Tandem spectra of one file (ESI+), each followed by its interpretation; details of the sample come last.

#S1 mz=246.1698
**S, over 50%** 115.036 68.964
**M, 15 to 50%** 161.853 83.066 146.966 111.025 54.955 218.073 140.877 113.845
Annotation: Tentative composition C12H24NO4+. Some main peaks are unassigned, so the spectrum may be mixed. It comes off at 248 s.

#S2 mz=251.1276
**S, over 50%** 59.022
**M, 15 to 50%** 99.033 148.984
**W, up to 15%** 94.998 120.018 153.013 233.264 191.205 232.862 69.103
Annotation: Ion formula C14H19O4+; adduct and structure open. A better scan would help confirm this. Some main peaks are unassigned, so the spectrum may be mixed. It comes off at 248 s.

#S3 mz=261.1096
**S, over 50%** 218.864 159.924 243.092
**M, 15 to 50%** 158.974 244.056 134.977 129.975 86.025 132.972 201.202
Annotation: No confident formula. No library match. It comes off at 249 s.

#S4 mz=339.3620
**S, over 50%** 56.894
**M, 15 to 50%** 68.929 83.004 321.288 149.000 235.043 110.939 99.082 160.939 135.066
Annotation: No confident formula. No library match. It comes off at 249 s.

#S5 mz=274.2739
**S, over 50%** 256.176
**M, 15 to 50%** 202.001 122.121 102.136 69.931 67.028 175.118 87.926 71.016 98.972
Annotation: Tentative composition C16H36NO2+. It comes off at 249 s.

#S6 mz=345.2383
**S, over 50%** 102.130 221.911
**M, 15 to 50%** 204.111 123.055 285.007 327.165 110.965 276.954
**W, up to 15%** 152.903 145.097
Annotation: No confident formula. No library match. It comes off at 249 s.

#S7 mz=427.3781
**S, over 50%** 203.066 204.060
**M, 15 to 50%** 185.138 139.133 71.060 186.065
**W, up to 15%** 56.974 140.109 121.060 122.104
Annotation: Ion formula C26H51O4+; adduct and structure open. A better scan would help confirm this. Some main peaks are unassigned, so the spectrum may be mixed. It comes off at 249 s.

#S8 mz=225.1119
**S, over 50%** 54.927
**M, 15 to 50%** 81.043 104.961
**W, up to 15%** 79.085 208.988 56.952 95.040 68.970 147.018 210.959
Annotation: Ion formula C12H17O4+; adduct and structure open. A better scan would help confirm this. It comes off at 249 s.

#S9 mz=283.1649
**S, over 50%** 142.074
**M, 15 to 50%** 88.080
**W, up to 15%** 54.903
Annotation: Tentative composition C14H23N2O4+. A better scan would help confirm this. Confidence 0.78. It comes off at 249 s.
Chance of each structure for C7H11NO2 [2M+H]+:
  1-morpholin-4-ylprop-2-en-1-one, C=CC(=O)N1CCOCC1 0.30
  something else 0.70

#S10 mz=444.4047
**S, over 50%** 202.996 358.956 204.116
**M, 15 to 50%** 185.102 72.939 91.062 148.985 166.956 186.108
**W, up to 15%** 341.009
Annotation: Tentative composition C26H54NO4+. Some main peaks are unassigned, so the spectrum may be mixed. It comes off at 249 s.

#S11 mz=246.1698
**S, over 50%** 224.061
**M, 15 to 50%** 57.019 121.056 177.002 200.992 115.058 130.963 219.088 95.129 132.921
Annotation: Tentative composition C12H24NO4+. Some main peaks are unassigned, so the spectrum may be mixed. It comes off at 250 s.

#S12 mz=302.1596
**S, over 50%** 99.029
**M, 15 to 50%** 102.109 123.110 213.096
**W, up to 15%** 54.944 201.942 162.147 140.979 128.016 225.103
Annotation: Ion formula C14H24NO6+; adduct and structure open. A better scan would help confirm this. It comes off at 253 s.

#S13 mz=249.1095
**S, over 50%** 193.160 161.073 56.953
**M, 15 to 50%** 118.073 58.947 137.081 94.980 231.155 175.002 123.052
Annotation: Tentative composition C12H18NaO4+. Another ion of the same compound would help confirm this. Some main peaks are unassigned, so the spectrum may be mixed. It comes off at 253 s.

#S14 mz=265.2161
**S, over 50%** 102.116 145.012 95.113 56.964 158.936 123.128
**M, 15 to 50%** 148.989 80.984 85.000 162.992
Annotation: No confident formula. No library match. It comes off at 253 s.

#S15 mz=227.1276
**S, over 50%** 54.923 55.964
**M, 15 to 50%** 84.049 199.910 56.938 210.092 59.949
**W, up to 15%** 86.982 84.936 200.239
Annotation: Ion formula C12H19O4+; adduct and structure open. A better scan would help confirm this. Some main peaks are unassigned, so the spectrum may be mixed. It comes off at 255 s.

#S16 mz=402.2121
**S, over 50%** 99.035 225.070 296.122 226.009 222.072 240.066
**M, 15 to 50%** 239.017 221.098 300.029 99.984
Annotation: Reads as siloxane background ion. A better scan would help confirm this. Confidence 0.93. It comes off at 255 s.

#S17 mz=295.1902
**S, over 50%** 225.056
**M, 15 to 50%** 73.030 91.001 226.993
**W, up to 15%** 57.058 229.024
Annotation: Reads as siloxane background ion. A better scan would help confirm this. Confidence 0.93. It comes off at 255 s.

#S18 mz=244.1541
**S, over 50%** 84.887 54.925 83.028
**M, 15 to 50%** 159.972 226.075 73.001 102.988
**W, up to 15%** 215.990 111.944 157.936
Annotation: Ion formula C12H22NO4+; adduct and structure open. A better scan would help confirm this. Some main peaks are unassigned, so the spectrum may be mixed. It comes off at 256 s.

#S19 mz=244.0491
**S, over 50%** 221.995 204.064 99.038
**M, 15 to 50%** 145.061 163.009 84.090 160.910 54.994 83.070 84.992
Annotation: No confident formula. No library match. It comes off at 256 s.

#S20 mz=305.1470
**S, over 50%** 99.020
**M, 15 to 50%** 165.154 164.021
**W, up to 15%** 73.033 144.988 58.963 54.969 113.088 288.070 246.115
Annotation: Tentative composition C14H22N2NaO4+. It comes off at 256 s.

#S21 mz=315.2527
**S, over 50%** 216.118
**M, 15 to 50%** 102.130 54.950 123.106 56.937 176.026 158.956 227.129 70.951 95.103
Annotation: Tentative composition C18H35O4+. A better scan would help confirm this. Some main peaks are unassigned, so the spectrum may be mixed. It comes off at 256 s.

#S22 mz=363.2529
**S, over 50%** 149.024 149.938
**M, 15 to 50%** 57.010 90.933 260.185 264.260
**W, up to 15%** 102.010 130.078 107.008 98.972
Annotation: Tentative composition C22H35O4+. Some main peaks are unassigned, so the spectrum may be mixed. It comes off at 256 s.

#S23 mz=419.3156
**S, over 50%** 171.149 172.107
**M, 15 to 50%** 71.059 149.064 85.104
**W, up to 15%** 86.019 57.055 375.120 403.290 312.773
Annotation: Tentative composition C26H43O4+. A better scan would help confirm this. Some main peaks are unassigned, so the spectrum may be mixed. It comes off at 256 s.

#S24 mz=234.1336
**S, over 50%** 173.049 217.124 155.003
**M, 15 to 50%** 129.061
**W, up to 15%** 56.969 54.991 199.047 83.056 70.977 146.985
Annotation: Tentative composition C10H20NO5+. Some main peaks are unassigned, so the spectrum may be mixed. It comes off at 257 s.

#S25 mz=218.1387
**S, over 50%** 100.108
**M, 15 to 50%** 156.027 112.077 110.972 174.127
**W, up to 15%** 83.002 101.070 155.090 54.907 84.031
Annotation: Tentative composition C10H20NO4+. Some main peaks are unassigned, so the spectrum may be mixed. It comes off at 257 s.

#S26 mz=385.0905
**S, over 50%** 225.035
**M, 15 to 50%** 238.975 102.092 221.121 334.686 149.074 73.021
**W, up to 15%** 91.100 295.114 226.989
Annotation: Reads as siloxane background ion. A better scan would help confirm this. Confidence 0.93. It comes off at 257 s.

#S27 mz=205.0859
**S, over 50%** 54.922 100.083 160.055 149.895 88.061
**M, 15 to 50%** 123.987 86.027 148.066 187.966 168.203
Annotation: Tentative composition C12H13O3+. A better scan would help confirm this. Some main peaks are unassigned, so the spectrum may be mixed. It comes off at 257 s.

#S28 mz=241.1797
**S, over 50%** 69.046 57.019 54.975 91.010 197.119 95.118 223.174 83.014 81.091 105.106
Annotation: No confident formula. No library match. It comes off at 257 s.

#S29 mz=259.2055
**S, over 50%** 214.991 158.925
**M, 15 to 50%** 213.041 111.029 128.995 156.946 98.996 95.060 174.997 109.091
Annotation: No confident formula. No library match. It comes off at 257 s.

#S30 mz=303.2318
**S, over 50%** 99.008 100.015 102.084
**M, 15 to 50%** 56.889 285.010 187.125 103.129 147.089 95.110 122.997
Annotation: Tentative composition C20H31O2+. Some main peaks are unassigned, so the spectrum may be mixed. It comes off at 257 s.

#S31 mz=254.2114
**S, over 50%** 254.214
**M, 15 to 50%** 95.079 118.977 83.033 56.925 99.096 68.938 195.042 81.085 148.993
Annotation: No confident formula. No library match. It comes off at 258 s.

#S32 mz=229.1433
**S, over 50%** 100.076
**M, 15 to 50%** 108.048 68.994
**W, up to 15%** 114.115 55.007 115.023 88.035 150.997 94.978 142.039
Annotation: Tentative composition C12H21O4+. Another ion of the same compound would help confirm this. Some main peaks are unassigned, so the spectrum may be mixed. It comes off at 258 s.

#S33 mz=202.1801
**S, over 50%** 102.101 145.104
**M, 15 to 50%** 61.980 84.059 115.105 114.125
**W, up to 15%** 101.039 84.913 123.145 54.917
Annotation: Tentative composition C11H24NO2+. Some main peaks are unassigned, so the spectrum may be mixed. It comes off at 258 s.

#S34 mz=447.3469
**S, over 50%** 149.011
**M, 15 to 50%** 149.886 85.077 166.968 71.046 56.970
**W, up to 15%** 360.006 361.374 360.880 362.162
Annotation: Tentative composition C28H47O4+. A better scan would help confirm this. Some main peaks are unassigned, so the spectrum may be mixed. It comes off at 258 s.

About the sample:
Species: Homo sapiens
Mass spectrometer: Orbitrap Eclipse
Preparation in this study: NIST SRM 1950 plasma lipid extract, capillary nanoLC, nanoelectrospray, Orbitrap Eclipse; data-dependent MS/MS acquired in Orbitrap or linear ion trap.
Method: MS/MS in quadrupole linear ion trap
Material: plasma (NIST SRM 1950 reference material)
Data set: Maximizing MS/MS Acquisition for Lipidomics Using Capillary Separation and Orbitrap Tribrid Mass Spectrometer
